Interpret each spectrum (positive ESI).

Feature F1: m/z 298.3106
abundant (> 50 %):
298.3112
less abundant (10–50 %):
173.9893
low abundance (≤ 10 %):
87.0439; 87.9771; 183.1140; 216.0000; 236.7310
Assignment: Ion formula probably C19H40NO+. This scan alone may not settle the call. Retention 12.0 min.

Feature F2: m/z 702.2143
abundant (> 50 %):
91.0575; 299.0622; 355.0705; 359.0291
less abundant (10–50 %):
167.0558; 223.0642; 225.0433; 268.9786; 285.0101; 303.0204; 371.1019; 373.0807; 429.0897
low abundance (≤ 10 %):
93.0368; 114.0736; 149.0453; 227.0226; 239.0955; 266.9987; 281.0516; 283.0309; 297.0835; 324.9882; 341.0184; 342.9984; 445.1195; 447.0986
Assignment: Reads as siloxane background ion. Estimated probability 0.95. Retention 12.0 min.

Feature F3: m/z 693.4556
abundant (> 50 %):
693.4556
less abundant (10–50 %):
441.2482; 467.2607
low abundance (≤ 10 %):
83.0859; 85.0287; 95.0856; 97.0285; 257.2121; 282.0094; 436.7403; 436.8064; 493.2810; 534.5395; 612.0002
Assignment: Ion formula probably C34H70KO11+. Another ion of the same compound would help confirm this. Retention 12.0 min.

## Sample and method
Source given for the study: environmental samples
Instrument: Q Exactive
Preparation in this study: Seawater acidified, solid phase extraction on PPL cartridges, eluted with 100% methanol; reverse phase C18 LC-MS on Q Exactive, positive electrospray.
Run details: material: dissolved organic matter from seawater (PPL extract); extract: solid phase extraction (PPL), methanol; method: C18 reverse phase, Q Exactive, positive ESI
Project: Lab ETNP 2017 and 2018
MassIVE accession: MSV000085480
